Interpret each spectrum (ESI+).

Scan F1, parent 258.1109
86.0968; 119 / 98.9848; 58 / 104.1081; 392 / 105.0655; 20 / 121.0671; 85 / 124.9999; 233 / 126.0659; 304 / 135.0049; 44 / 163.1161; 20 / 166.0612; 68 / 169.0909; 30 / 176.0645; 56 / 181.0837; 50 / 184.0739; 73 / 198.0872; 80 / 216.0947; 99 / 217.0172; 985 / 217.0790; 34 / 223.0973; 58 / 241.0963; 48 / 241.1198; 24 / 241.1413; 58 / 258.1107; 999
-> Ion formula probably C8H21NO6P+. This spectrum alone may not be enough to confirm it. Elutes at 0.4 min.

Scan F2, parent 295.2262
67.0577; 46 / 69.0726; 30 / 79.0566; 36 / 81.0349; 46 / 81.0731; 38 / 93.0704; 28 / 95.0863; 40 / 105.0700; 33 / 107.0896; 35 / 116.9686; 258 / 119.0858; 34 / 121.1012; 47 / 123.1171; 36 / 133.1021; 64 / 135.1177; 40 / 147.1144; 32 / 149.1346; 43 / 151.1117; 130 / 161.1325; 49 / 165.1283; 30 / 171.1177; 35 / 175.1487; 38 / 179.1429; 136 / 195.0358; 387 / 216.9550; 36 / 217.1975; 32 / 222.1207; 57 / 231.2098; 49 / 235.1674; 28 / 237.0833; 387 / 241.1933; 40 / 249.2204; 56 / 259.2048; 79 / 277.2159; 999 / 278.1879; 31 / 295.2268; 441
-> Composition C18H31O3+; not identified further. This scan alone may not settle the call. Elutes at 0.8 min.
Fragment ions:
m/z 295.2268 C18H31O3+ precursor
m/z 277.2159 C18H29O2+
m/z 259.2048 C18H27O+
m/z 249.2204 C17H29O+
m/z 231.2098 C17H27+
m/z 179.1429 C12H19O+
m/z 161.1325 C12H17+
m/z 151.1117 C10H15O+
m/z 133.1021 C10H13+
m/z 121.1012 C9H13+

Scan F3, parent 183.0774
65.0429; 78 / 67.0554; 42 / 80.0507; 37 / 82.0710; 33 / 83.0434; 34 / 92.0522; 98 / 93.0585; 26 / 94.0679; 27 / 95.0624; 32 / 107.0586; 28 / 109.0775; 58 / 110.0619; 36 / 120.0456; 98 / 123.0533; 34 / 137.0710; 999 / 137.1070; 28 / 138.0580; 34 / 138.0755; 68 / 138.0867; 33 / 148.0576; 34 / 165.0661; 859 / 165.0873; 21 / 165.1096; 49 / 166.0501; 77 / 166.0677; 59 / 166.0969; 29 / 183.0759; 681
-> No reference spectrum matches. Ranked ion formulas (unconfirmed): C8H11N2O3+ (37% of fragment height). If right, neutral C8H10N2O3, [M+H]+. Assuming C8H11N2O3+: fragment formulas: 166.0501 C8H8NO3+, 165.0661 C8H9N2O2+, 137.0710 C7H9N2O+. Precursor loses H2O to 165.0661, CH2O2 to 137.0710. Elutes at 0.4 min.

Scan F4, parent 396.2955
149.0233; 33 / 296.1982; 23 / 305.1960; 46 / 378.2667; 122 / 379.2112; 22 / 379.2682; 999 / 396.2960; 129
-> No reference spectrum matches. Ranked ion formulas (unconfirmed): C19H42NO7+ (48% of fragment height). If right, neutral C19H38O7, [M+NH4]+. Precursor loses NH3 to 379.2682. Elutes at 0.6 min.

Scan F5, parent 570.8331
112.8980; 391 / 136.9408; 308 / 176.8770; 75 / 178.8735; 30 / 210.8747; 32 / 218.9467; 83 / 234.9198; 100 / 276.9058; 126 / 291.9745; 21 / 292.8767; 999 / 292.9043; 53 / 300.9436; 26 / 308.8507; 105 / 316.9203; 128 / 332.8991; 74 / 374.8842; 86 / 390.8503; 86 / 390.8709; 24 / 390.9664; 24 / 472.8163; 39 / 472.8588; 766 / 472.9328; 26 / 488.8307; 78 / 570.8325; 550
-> Likely inorganic or metal-containing ion. Elutes at 0.4 min.

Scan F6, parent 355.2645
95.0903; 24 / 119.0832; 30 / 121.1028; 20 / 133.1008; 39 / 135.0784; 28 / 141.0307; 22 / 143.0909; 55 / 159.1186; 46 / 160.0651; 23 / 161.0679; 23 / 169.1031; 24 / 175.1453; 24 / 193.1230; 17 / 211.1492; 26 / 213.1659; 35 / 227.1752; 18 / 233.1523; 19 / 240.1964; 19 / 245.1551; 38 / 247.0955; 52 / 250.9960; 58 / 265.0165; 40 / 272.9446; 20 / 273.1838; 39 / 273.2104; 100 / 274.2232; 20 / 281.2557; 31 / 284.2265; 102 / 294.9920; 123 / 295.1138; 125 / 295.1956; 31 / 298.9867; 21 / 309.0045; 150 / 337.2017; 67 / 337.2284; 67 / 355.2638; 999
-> Ion formula probably C24H35O2+. This scan alone may not settle the call. Elutes at 0.5 min.

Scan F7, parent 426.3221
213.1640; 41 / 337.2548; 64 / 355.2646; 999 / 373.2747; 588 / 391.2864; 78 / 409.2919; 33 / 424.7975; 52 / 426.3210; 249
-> [M+NH4]+ of C24H40O5; best candidate, uncertain: cholic acid, CC(CCC(=O)O)C1CCC2C3C(O)CC4CC(O)CCC4(C)C3CC(O)C12C. Class: Steroids and steroid derivatives. Elutes at 0.5 min.
Candidates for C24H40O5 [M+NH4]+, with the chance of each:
64% cholic acid, CC(CCC(=O)O)C1CCC2C3C(O)CC4CC(O)CCC4(C)C3CC(O)C12C
4% avicholic acid, CC(CCC(=O)O)C1C(O)CC2C3C(O)CC4CC(O)CCC4(C)C3CCC21C
32% none of these
Fragment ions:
m/z 426.3210 C24H44NO5+ precursor
m/z 391.2864 C24H39O4+
m/z 373.2747 C24H37O3+
m/z 355.2646 C24H35O2+
m/z 337.2548 C24H33O+
m/z 213.1640 C16H21+

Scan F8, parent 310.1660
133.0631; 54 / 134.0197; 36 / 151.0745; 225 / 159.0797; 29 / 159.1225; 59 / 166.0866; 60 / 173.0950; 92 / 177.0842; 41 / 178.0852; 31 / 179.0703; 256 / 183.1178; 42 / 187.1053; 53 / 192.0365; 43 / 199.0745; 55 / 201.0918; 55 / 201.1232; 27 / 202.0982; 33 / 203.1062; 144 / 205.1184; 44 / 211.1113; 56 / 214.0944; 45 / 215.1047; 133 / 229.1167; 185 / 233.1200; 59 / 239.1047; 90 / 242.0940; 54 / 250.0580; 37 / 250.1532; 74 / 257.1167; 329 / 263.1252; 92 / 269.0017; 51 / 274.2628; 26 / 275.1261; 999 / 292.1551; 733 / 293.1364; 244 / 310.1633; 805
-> Ion formula probably C16H24NO5+. Elutes at 0.4 min.
Fragment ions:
m/z 310.1633 C16H24NO5+ precursor
m/z 292.1551 C16H22NO4+
m/z 257.1167 C16H17O3+
m/z 211.1113 C15H15O+
m/z 203.1062 C13H15O2+
m/z 201.0918 C13H13O2+
m/z 199.0745 C13H11O2+
m/z 183.1178 C14H15+
m/z 179.0703 C10H11O3+
m/z 166.0866 C9H12NO2+
m/z 151.0745 C9H11O2+

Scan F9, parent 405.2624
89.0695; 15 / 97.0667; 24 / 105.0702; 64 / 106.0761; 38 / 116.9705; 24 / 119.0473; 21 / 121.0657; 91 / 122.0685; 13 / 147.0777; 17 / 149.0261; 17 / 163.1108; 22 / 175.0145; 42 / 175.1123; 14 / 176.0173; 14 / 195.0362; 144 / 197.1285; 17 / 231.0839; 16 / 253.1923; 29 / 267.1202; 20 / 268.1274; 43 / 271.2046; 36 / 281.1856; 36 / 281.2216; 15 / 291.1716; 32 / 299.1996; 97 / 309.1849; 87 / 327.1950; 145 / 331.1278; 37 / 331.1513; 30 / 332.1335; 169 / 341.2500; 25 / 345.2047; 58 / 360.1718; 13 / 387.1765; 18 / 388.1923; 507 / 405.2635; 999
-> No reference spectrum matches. No formula scored well. Fragments with one fitting formula: 121.0657 C8H9O+, 105.0702 C8H9+. Elutes at 0.7 min.

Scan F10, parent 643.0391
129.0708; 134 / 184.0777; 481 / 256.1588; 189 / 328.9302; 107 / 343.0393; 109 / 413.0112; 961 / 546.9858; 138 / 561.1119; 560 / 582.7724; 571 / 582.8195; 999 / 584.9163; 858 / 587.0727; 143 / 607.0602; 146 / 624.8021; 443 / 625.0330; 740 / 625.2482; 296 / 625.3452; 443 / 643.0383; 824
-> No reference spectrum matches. No formula scored well. Precursor loses HCl to 607.0602. Fragments with one fitting formula: 129.0708 C10H9+. Elutes at 0.4 min.

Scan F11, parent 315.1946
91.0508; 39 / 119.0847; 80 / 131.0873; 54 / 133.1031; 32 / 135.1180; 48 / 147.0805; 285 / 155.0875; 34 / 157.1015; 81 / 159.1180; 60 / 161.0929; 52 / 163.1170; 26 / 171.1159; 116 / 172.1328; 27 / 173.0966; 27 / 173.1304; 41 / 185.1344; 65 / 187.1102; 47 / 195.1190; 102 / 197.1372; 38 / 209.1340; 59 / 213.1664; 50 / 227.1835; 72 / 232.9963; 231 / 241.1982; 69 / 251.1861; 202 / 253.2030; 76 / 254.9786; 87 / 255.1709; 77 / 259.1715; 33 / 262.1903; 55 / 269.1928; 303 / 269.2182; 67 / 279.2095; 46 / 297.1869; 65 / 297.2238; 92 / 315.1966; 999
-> Ion formula probably C20H27O3+. This scan alone may not settle the call. Elutes at 0.5 min.

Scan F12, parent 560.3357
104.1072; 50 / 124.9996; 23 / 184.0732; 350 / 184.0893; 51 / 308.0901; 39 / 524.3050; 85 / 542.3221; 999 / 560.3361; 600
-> Likely the lipid LPC 20:4;O (C28H50NO8P, [M+H]+). Elutes at 0.6 min.
Fragment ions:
m/z 560.3361 C28H51NO8P+ precursor
m/z 542.3221 C28H49NO7P+
m/z 184.0732 C5H15NO4P+
m/z 104.1072 C5H14NO+

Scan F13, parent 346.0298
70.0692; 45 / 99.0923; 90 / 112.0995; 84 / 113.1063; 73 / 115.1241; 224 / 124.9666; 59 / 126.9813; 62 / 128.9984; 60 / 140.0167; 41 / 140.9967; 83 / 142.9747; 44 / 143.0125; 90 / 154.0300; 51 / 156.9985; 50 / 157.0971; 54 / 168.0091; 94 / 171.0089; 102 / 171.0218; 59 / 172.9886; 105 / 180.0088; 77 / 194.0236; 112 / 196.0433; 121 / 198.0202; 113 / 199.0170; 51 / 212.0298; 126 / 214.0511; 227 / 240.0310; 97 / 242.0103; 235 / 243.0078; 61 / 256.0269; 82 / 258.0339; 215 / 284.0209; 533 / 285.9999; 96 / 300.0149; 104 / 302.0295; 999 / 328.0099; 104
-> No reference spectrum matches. No formula scored well. Fragments with one fitting formula: 115.1241 C6H15N2+, 99.0923 C5H11N2+. Elutes at 0.5 min.

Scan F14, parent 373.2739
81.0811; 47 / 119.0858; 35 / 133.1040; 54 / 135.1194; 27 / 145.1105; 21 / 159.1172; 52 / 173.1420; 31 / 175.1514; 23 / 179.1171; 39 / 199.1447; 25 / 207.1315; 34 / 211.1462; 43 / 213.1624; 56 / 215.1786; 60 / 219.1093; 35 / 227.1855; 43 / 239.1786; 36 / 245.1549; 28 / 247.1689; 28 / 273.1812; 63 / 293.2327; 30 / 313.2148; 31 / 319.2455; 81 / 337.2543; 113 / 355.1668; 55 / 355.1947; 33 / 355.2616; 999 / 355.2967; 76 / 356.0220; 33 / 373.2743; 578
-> Likely formula C24H36O3 ([M+H]+, ion C24H37O3+). Elutes at 0.5 min.
Fragment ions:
m/z 373.2743 C24H37O3+ precursor
m/z 355.2616 C24H35O2+
m/z 337.2543 C24H33O+
m/z 215.1786 C16H23+
m/z 159.1172 C12H15+

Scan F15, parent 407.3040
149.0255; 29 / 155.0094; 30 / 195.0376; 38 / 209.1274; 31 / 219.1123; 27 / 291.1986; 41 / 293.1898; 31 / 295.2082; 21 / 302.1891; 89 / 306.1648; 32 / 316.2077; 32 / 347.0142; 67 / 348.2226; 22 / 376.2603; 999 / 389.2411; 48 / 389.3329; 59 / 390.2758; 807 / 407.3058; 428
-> Ion formula probably C22H39N4O3+. This scan alone may not settle the call. Elutes at 0.6 min.
Fragment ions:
m/z 407.3058 C22H39N4O3+ precursor
m/z 390.2758 C22H36N3O3+
m/z 376.2603 C21H34N3O3+

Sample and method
Source given for the study: Homo sapiens/Rattus norvegicus
Study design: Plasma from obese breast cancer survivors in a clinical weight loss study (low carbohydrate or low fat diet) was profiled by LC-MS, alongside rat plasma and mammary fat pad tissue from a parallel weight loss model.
Method: QTOF positive mode
Dataset: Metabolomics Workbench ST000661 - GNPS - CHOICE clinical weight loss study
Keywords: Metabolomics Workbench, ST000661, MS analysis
